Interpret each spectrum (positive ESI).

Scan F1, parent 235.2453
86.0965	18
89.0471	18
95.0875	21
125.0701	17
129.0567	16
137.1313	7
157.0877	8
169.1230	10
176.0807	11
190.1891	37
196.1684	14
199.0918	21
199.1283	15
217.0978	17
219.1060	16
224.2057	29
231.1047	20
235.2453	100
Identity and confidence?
Unknown. RT = 3.5 min

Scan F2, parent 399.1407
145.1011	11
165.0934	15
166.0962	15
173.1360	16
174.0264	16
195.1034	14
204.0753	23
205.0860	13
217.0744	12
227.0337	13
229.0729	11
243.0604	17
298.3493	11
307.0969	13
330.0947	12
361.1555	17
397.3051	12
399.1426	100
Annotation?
By mass alone: 145.1011 C11H13+. RT = 3.6 min

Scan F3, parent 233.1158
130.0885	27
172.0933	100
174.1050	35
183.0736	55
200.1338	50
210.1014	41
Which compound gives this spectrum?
Ion formula probably C12H18NaO3+. Another ion of the same compound would help confirm this. Some main peaks are unassigned, so the spectrum may be mixed. RT = 4.8 min

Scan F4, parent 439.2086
206.0206	9
217.1356	2
219.7478	7
231.0988	100	C12H16NaO3+
232.1051	18
233.1004	6
249.1089	7	C12H18NaO4+
255.1808	7
272.1228	6
281.2429	6
291.1236	4
295.1332	8	C19H19O3+
314.2096	9
332.1419	6
334.1486	10
341.2653	4
344.2762	5
414.1062	5
Identity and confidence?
Ion formula probably C24H32NaO6+. Another ion of the same compound would help confirm this. Estimated probability 0.69. RT = 4.9 min

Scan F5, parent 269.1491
100.0435	6
147.0414	6
168.0780	50	C9H12O3+•
172.0962	6	C8H14NO3+
177.0951	9
178.1025	6
194.0385	7
194.0959	9
209.1173	100	C12H17O3+
210.1215	14
222.0713	10
230.0782	7
231.0770	20
237.0973	15
237.2592	7
239.1011	8	C11H15N2O4+
246.1001	47
247.1064	7
What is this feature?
Ion formula probably C13H21N2O4+. Estimated probability 0.57. RT = 5.0 min

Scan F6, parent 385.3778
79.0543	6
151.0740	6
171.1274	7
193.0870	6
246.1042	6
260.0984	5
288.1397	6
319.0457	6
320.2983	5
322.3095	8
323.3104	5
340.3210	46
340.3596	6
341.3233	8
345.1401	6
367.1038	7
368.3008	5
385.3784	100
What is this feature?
Mass differences fit C2H7N to 340.3210. By mass alone: 79.0543 C6H7+. Tentative formulas, best first: C23H49N2O2+ 0.16. RT = 5.1 min

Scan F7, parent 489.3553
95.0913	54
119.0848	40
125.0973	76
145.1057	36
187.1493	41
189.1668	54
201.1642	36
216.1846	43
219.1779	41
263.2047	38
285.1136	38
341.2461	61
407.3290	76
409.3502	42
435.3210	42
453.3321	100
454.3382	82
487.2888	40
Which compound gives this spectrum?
Ion formula probably C30H49O5+. This scan alone may not settle the call. Some main peaks are unassigned, so the spectrum may be mixed. RT = 5.3 min

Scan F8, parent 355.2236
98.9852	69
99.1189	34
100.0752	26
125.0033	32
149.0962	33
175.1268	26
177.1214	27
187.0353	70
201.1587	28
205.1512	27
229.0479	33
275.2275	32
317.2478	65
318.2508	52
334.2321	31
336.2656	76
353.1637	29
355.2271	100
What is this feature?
Unknown. RT = 5.6 min

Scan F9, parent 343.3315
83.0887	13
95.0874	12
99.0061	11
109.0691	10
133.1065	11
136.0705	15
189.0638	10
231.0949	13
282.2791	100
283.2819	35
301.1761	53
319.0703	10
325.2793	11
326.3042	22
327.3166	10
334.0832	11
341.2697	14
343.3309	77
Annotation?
Ion formula probably C20H43N2O2+. Some main peaks are unassigned, so the spectrum may be mixed. RT = 5.8 min

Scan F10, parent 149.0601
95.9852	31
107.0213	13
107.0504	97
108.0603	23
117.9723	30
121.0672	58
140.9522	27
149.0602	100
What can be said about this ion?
Ion C9H9O2+, likely [M+H]+ of C9H8O2; structure open. RT = 5.8 min

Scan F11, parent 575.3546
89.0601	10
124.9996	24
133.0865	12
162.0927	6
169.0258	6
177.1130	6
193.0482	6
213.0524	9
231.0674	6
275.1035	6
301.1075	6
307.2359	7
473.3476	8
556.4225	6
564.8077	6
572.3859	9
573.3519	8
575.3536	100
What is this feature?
By mass alone: 133.0865 C6H13O3+, 89.0601 C4H9O2+. RT = 5.9 min

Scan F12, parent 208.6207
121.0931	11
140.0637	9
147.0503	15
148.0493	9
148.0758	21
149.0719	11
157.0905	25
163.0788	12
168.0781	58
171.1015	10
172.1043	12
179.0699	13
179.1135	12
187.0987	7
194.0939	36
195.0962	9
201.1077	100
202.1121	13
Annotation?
Not annotated. RT = 6.1 min

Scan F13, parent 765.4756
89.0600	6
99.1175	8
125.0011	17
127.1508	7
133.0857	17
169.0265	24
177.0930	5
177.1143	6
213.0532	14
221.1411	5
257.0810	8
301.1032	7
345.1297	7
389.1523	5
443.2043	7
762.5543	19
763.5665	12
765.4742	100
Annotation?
By mass alone: 99.1175 C7H15+, 89.0600 C4H9O2+. RT = 6.2 min

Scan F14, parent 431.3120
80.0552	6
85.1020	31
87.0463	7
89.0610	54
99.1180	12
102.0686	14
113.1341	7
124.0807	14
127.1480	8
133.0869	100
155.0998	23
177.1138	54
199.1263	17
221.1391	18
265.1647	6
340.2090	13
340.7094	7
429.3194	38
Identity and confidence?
By mass alone: 133.0869 C6H13O3+, 127.1480 C9H19+, 85.1020 C6H13+. RT = 6.7 min

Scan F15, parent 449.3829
89.0601	20
127.1476	7	C9H19+
133.0858	45
134.0905	6
141.1658	9
151.0958	10	C6H15O4+
160.0591	7
177.1113	18
221.1383	9
222.1503	10
239.1493	68	C10H23O6+
240.1529	15
285.2781	7	C18H37O2+
299.2963	10	C19H39O2+
319.1997	9
435.3646	13
447.3768	10
449.3822	100
Best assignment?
Ion C25H53O6+, likely [M+H]+ of C25H52O6; structure open. Estimated probability 0.81. RT = 7.4 min.
Structure candidates for C25H52O6 [M+H]+, most likely first: CCCCCCCCCCCCCCCOCCOCCOCCOCCOCCO (0.38) | CCCCCCCCOCCOCCOCCOCCOCCOCCCCCCC (0.07) | CCCCCCCCCCOCCOCCOCCOCCOCCOCCCCC (0.06) | something else (0.49)

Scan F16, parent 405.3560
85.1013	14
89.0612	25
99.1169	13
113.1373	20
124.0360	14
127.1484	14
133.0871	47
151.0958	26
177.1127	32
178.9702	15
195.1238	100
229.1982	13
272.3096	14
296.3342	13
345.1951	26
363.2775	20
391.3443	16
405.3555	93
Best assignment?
By mass alone: 127.1484 C9H19+, 99.1169 C7H15+, 85.1013 C6H13+. RT = 7.5 min

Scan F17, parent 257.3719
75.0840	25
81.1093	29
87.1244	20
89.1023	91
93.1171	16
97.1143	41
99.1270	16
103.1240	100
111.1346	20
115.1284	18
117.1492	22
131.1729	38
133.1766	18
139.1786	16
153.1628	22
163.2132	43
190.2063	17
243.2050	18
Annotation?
Unknown. RT = 7.9 min

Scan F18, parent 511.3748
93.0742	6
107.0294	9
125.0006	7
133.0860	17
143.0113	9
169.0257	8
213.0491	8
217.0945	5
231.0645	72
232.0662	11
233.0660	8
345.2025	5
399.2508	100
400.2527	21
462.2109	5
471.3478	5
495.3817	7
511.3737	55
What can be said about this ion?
Tentative formulas, best first: C26H56O7P+ 0.24. RT = 8.0 min

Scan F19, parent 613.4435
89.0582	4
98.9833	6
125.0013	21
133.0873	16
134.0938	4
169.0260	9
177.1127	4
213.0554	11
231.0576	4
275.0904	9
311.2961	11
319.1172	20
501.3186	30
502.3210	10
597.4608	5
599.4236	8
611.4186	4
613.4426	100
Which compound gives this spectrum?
No annotation. RT = 8.1 min

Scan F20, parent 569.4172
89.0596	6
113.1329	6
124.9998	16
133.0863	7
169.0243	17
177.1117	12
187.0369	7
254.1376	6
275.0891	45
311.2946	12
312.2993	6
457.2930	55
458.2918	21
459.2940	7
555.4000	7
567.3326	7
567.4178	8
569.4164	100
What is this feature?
By mass alone: 169.0243 C6H5N2O4+, 133.0863 C6H13O3+, 113.1329 C8H17+, 89.0596 C4H9O2+. RT = 8.2 min

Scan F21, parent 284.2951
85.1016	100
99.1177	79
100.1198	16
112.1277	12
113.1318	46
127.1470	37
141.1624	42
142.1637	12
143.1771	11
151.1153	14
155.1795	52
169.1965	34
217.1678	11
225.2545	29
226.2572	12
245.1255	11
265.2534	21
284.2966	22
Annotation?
Composition C18H38NO+; not identified further. This scan alone may not settle the call. RT = 8.3 min

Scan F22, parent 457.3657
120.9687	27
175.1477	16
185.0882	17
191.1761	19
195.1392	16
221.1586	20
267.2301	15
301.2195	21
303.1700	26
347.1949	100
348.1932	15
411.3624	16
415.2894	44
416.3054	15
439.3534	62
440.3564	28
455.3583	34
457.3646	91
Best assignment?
Mass differences fit H2O to 439.3534. RT = 8.4 min

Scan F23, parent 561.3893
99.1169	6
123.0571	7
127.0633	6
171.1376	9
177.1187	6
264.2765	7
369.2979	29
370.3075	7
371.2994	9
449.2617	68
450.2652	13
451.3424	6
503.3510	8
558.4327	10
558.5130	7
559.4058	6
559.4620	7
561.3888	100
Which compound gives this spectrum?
By mass alone: 99.1169 C7H15+. RT = 9.0 min

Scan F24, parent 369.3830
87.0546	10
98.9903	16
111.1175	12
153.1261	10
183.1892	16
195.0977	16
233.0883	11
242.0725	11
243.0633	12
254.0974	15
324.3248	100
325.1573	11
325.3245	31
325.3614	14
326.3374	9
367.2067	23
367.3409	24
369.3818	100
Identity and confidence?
Mass differences fit C2H7N to 324.3248. By mass alone: 111.1175 C8H15+, 87.0546 C3H7N2O+. RT = 9.1 min

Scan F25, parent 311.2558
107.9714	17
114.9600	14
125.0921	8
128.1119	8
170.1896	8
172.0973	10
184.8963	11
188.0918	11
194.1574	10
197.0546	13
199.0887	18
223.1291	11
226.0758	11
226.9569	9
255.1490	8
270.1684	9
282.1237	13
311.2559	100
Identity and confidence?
Unassigned. RT = 9.7 min

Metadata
Species: Homo sapiens
MS platform: maXis
Preparation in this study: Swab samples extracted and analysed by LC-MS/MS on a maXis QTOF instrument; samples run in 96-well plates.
This injection: material: skin of right hand
Title: Amazon skin and environmental samples
Keywords: Amazon, skin, environment
